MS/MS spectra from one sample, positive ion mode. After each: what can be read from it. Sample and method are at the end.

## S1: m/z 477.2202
84.044:20[C4H6NO+] 86.096:26[C5H12N+] 144.065:16[C6H10NO3+] 152.069:20 183.110:23[C4H15N4O4+] 185.096:23[C13H13O+] 203.104:100 215.140:20[C10H19N2O3+] 229.120:30 231.099:42
ID: Likely formula C19H32N4O10 ([M+H]+, ion C19H33N4O10+). A better scan would help confirm this. RT 90 s.

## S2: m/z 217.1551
84.044:19[C4H6NO+ (C6H15NO2 lost)] 84.081:96[C5H10N+ (C5H11NO3 lost)] 103.054:11[C8H7+ (C2H14N2O3 lost)] 107.058:10 110.071:40 112.088:10 116.071:100[C5H10NO2+ (C5H11NO lost)] 118.088:16 120.080:14[C8H10N+ (C2H11NO3 lost)] 151.049:11
ID: Tentatively Ornithine-C5:0, CCCCC(=O)NC(CCCN)C(=O)O or a related isomer (C10H20N2O3, [M+H]+). RT 61 s.
Ranked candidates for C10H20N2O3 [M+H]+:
Lys-C4:0, CCCC(=O)NC(CCCCN)C(=O)O, p=0.14
Ornithine-C5:0, CCCCC(=O)NC(CCCN)C(=O)O, p=0.04
other, p=0.82

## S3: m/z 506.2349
181.097:59[C9H13N2O2+] 192.066:52[C10H10NO3+] 209.092:65[C10H13N2O3+] 210.076:49[C10H12NO4+] 215.140:100[C10H19N2O3+] 227.139:43[C11H19N2O3+] 246.099:75 277.119:62[C14H17N2O4+] 341.173:59[C19H23N3O3+•] 422.194:76[C20H28N3O7+ (CH8O4 lost)]
ID: Tentative composition C21H36N3O11+. A better scan would help confirm this. RT 79 s.

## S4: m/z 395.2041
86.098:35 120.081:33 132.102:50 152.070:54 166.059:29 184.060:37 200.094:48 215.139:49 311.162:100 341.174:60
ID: Small ions: 152.070 C8H10NO2+, 132.102 C6H14NO2+, 120.081 C8H10N+. RT 88 s.

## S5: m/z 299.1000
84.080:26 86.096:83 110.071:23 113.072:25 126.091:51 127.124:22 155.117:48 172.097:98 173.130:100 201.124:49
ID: Small ions: 172.097 C8H14NO3+, 126.091 C7H12NO+, 110.071 C5H8N3+, 86.096 C5H12N+. RT 86 s.

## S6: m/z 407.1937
86.096:49[C5H12N+] 110.072:27[C5H8N3+] 126.054:30[C6H8NO2+] 136.077:35 144.065:30[C6H10NO3+] 147.076:68 166.087:28[C9H12NO2+] 213.122:30 244.129:100[C10H18N3O4+ (C9H9NO2 lost)] 310.178:28
ID: Tentative composition C19H27N4O6+. A better scan would help confirm this. RT 89 s.
Ranked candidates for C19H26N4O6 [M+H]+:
Tyr-Pro-Gln, NC(=O)CCC(NC(=O)C1CCCN1C(=O)C(N)Cc1ccc(O)cc1)C(=O)O, p=0.17
other, p=0.83

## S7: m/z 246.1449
85.039:32[C3H5N2O+ (C7H15NO3 lost)] 86.096:92[C5H12N+ (C5H8N2O4 lost)] 98.024:40[C4H4NO2+ (C6H16N2O2 lost)] 110.024:62[C5H4NO2+ (C5H16N2O2 lost)] 113.107:56[C6H13N2+ (C4H7NO4 lost)] 120.080:22[C8H10N+ (C2H10N2O4 lost)] 124.040:45[C6H6NO2+ (C4H14N2O2 lost)] 141.102:100[C7H13N2O+ (C3H7NO3 lost)] 155.116:27 166.085:76
ID: Tentatively Asn-Leu, CC(C)CC(NC(=O)C(N)CC(N)=O)C(=O)O or a related isomer (C10H19N3O4, [M+H]+). Class: Carboxylic acids and derivatives. RT 69 s.
Ranked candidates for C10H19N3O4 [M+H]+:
Asn-Leu, CC(C)CC(NC(=O)C(N)CC(N)=O)C(=O)O, p=0.62
Asparaginyl-Isoleucine, CCC(C)C(NC(=O)C(N)CC(N)=O)C(=O)O, p=0.04
other, p=0.34

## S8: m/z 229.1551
84.044:45[C4H6NO+ (C7H15NO2 lost)] 84.080:14[C5H10N+ (C6H11NO3 lost)] 86.096:100[C5H12N+ (C6H9NO3 lost)] 110.072:42 113.963:12 114.094:17 121.074:11 183.151:14 184.045:11 229.154:61[C11H21N2O3+ precursor]
ID: Tentative composition C11H21N2O3+. Class: Carboxylic acids and derivatives. RT 82 s.

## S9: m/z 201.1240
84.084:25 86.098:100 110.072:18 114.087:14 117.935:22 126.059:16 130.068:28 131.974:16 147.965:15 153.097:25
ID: Tentative composition C9H17N2O3+. A better scan would help confirm this. Some main peaks are unassigned, so the spectrum may be mixed. RT 86 s.

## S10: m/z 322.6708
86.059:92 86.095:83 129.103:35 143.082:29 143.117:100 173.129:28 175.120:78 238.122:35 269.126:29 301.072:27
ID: Unknown. RT 90 s.

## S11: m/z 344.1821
84.045:38[C4H6NO+] 84.080:9[C5H10N+] 86.096:10[C5H12N+] 102.056:18[C4H8NO2+] 118.087:9[C5H12NO2+] 129.103:16[C6H13N2O+] 181.097:100[C9H13N2O2+ (C6H13NO4 lost)] 199.106:12 209.093:42 215.141:68
ID: Likely formula C15H25N3O6 ([M+H]+, ion C15H26N3O6+). A better scan would help confirm this. RT 73 s.
Ranked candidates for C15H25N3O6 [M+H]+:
Glu-Val-Pro, CC(C)C(NC(=O)C(N)CCC(=O)O)C(=O)N1CCCC1C(=O)O, p=0.13
Asp-Leu-Pro, CC(C)CC(NC(=O)C(N)CC(=O)O)C(=O)N1CCCC1C(=O)O, p=0.11
Asp-Ile-Pro, CCC(C)C(NC(=O)C(N)CC(=O)O)C(=O)N1CCCC1C(=O)O, p=0.09
other, p=0.67

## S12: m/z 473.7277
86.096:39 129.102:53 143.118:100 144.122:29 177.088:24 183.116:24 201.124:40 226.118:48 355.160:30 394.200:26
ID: Small ions: 143.118 C7H15N2O+, 129.102 C6H13N2O+, 86.096 C5H12N+. RT 87 s.

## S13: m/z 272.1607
84.081:13[C5H10N+ (C7H12N2O4 lost)] 86.096:7[C5H12N+ (C7H10N2O4 lost)] 110.070:27[C5H8N3+ (C7H14O4 lost)] 127.087:100[C6H11N2O+ (C6H11NO3 lost)] 128.069:6 128.089:8 129.103:9[C6H13N2O+ (C6H9NO3 lost)] 155.081:29[C7H11N2O2+ (C5H11NO2 lost)] 209.102:6 215.139:80[C10H19N2O3+ (C2H3NO lost)]
ID: Tentatively Gly-Pro-Val, CC(C)C(NC(=O)C1CCCN1C(=O)CN)C(=O)O or a related isomer (C12H21N3O4, [M+H]+). RT 65 s.
Ranked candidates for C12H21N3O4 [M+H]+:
Gly-Pro-Val, CC(C)C(NC(=O)C1CCCN1C(=O)CN)C(=O)O, p=0.66
other, p=0.34

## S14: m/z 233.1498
84.043:9 84.081:29[C5H10N+ (C5H11NO4 lost)] 86.096:100[C5H12N+ (C5H9NO4 lost)] 101.070:15[C4H9N2O+ (C6H12O3 lost)] 110.070:10 110.096:7[C7H12N+ (C3H9NO4 lost)] 128.068:8 129.100:7 132.103:40[C6H14NO2+ (C4H7NO2 lost)] 187.143:14
ID: Likely formula C10H20N2O4 ([M+H]+, ion C10H21N2O4+). Class: Carboxylic acids and derivatives. RT 72 s.

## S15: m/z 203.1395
84.043:3 84.079:12 85.084:3 86.097:100[C5H12N+ (C4H7NO3 lost)] 87.099:3 112.112:4 114.040:3 129.103:3 132.102:13[C6H14NO2+ (C3H5NO lost)] 150.055:3
ID: Likely formula C9H18N2O3 ([M+H]+, ion C9H19N2O3+). Class: Carboxylic acids and derivatives. A better scan would help confirm this. RT 69 s.
Ranked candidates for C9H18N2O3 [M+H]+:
Ala-Ile, CCC(C)C(NC(=O)C(C)N)C(=O)O, p=0.13
Leu-ala, CC(C)CC(N)C(=O)NC(C)C(=O)O, p=0.06
Ala-Leu, CC(C)CC(NC(=O)C(C)N)C(=O)O, p=0.04
other, p=0.77

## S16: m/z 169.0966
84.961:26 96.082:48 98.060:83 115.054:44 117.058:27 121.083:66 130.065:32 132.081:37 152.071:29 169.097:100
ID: Ion formula C8H13N2O2+; adduct and structure open. A better scan would help confirm this. RT 79 s.

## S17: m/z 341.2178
84.081:37[C5H10N+] 86.097:31[C5H12N+] 110.071:100[C5H8N3+] 129.103:38[C6H13N2O+] 147.113:23[C6H15N2O2+ (C10H14N2O2 lost)] 166.062:21[C9H10O3+•] 227.117:34 234.126:21 244.130:23 244.166:72[C11H22N3O3+ (C5H7NO lost)]
ID: Likely formula C16H28N4O4 ([M+H]+, ion C16H29N4O4+). A better scan would help confirm this. RT 62 s.
Ranked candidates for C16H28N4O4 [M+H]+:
prolylprolyllysine, NCCCCC(NC(=O)C1CCCN1C(=O)C1CCCN1)C(=O)O, p=0.16
Lys-Pro-Pro, NCCCCC(N)C(=O)N1CCCC1C(=O)N1CCCC1C(=O)O, p=0.04
other, p=0.80

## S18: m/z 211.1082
83.061:5[C4H7N2+ (C6H8O3 lost)] 84.961:5 86.061:41[C4H8NO+ (C6H7NO2 lost)] 98.060:81[C5H8NO+ (C5H7NO2 lost)] 110.071:5 114.054:56 115.058:7 120.077:11 164.130:5 211.107:100[C10H15N2O3+ precursor]
ID: Ion formula C10H15N2O3+; adduct and structure open. A better scan would help confirm this. RT 74 s.
Ranked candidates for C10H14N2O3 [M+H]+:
Cyclic-Pro-hyp, O=C1C2CC(O)CN2C(=O)C2CCCN12, p=0.12
other, p=0.88

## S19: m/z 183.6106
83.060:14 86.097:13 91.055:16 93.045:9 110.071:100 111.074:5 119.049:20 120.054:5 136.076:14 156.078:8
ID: Unassigned. RT 62 s.

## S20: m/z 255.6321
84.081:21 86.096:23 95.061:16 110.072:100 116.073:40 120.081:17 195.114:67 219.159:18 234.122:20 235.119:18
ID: No annotation. RT 71 s.

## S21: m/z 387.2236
84.043:12 86.097:21[C5H12N+] 101.071:9[C4H9N2O+] 128.107:12[C7H14NO+] 148.060:10[C5H10NO4+] 173.128:49[C8H17N2O2+] 187.108:100[C8H15N2O3+] 188.111:8 197.127:17 215.137:15
ID: Tentative composition C17H31N4O6+. RT 79 s.

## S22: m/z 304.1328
84.080:27[C5H10N+] 86.097:32[C5H12N+] 110.072:18 127.051:15[C5H7N2O2+ (C7H15NO2S lost)] 127.086:100[C6H11N2O+ (C6H11NO3S lost)] 129.102:36[C6H13N2O+ (C6H9NO3S lost)] 155.082:22[C7H11N2O2+ (C5H11NO2S lost)] 183.114:16[C9H15N2O2+ (C3H7NO2S lost)] 215.083:35 247.112:33[C10H19N2O3S+ (C2H3NO lost)]
ID: Likely formula C12H21N3O4S ([M+H]+, ion C12H22N3O4S+). A better scan would help confirm this. RT 74 s.
Ranked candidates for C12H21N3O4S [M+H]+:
Gly-Pro-Met, CSCCC(NC(=O)C1CCCN1C(=O)CN)C(=O)O, p=0.12
other, p=0.88

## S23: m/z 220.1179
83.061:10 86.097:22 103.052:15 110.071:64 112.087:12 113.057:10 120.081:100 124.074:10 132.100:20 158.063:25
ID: Ion formula C9H18NO5+; adduct and structure open. RT 86 s.

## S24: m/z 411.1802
129.101:25 150.091:53[C9H12NO+] 154.087:24[C8H12NO2+] 180.106:33[C7H18NO2S+] 198.113:27[C10H16NO3+] 216.124:100[C10H18NO4+ (C6H13NO4S lost)] 228.065:24 327.137:57[C15H23N2O4S+ (CH8O4 lost)] 357.151:29 375.162:31
ID: Likely formula C16H30N2O8S ([M+H]+, ion C16H31N2O8S+). A better scan would help confirm this. RT 82 s.
Ranked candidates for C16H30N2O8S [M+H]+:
CSCCC(NC(=O)C(NCC(=O)C(O)C(O)C(O)CO)C(C)C)C(=O)O (in silico), p=0.08
CSCCC(NC(=O)C(NCC1(O)OCC(O)C(O)C1O)C(C)C)C(=O)O (in silico), p=0.03
other, p=0.89

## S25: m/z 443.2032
116.070:24[C5H10NO2+] 136.075:52[C8H10NO+] 150.091:37[C9H12NO+] 216.123:39[C10H18NO4+] 262.110:32[C17H14N2O+•] 280.120:100 357.143:56[C16H23NO8+•] 359.161:55[C19H23N2O5+ (CH8O4 lost)] 405.169:68 407.185:23
ID: Tentative composition C20H31N2O9+. A better scan would help confirm this. RT 94 s.

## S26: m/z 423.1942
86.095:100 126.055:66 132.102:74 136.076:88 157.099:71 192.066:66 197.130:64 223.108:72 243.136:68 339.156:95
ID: Small ions: 136.076 C8H10NO+, 132.102 C6H14NO2+, 126.055 C6H8NO2+. RT 88 s.

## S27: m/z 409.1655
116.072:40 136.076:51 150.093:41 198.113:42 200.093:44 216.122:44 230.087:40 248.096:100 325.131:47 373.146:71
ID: Small ions: 136.076 C8H10NO+. RT 92 s.

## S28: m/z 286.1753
84.044:13[C4H6NO+] 84.080:27[C5H10N+] 86.097:24[C5H12N+] 105.069:39 110.071:30[C5H8N3+ (C8H16O4 lost)] 116.070:100[C5H10NO2+ (C8H14N2O2 lost)] 120.077:10[C3H10N3O2+ (C10H14O2 lost)] 134.093:14[C4H12N3O2+ (C9H12O2 lost)] 143.119:35[C7H15N2O+ (C6H9NO3 lost)] 266.134:18
ID: Likely formula C13H23N3O4 ([M+H]+, ion C13H24N3O4+). A better scan would help confirm this. RT 90 s.
Ranked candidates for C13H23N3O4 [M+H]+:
CC(C)CC(N)C(=O)NCC(=O)N1CCCC1C(=O)O, p=0.12
Ile-Gly-Pro, CCC(C)C(N)C(=O)NCC(=O)N1CCCC1C(=O)O, p=0.09
Gly-Ile-Pro, CCC(C)C(NC(=O)CN)C(=O)N1CCCC1C(=O)O, p=0.09
Gly-Leu-Pro, CC(C)CC(NC(=O)CN)C(=O)N1CCCC1C(=O)O, p=0.08
Ala-Val-Pro, CC(N)C(=O)NC(C(=O)N1CCCC1C(=O)O)C(C)C, p=0.05
other, p=0.57

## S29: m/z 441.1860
116.072:27 136.076:29[C8H10NO+] 147.077:38[C5H11N2O3+] 216.123:25[C10H18NO4+] 244.127:57 280.119:100[C14H18NO5+ (C6H11NO4 lost)] 281.123:24 357.145:39[C19H21N2O5+ (CH8O4 lost)] 358.147:24 405.167:66[C20H25N2O7+ (2 H2O lost)]
ID: Tentative composition C20H29N2O9+. RT 87 s.
Ranked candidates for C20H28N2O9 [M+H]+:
O=C(CNC(Cc1ccc(O)cc1)C(=O)N1CCCC1C(=O)O)C(O)C(O)C(O)CO (in silico), p=0.08
O=C(O)C1CCCN1C(=O)C(Cc1ccc(O)cc1)NCC1(O)OC(CO)C(O)C1O (in silico), p=0.04
other, p=0.88

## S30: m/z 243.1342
84.044:42[C4H6NO+ (C7H13NO3 lost)] 84.081:47[C5H10N+ (C6H9NO4 lost)] 85.039:20[C3H5N2O+ (C8H14O3 lost)] 86.096:74[C5H12N+ (C6H7NO4 lost)] 112.076:17[C6H10NO+ (C5H9NO3 lost)] 113.107:69[C6H13N2+ (C5H6O4 lost)] 141.103:85[C7H13N2O+ (C4H6O3 lost)] 152.143:41[C10H18N+ (CHNO4 lost)] 197.165:42 225.161:100
ID: Likely formula C11H18N2O4 ([M+H]+, ion C11H19N2O4+). RT 85 s.

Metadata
Species: Clostridium cadaveris
MS platform: maXis
Preparation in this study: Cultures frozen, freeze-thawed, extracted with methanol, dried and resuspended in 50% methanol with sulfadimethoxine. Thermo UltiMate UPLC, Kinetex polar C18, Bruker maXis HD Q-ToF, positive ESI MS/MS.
Run details: strain: Clostridium cadaveris CC88A; medium: reinforced clostridial medium with bile salts; time: 72 h anaerobic incubation; method: polar C18 reverse phase, positive ESI, maXis Q-ToF; material: bacterial culture; extract: methanol
Title: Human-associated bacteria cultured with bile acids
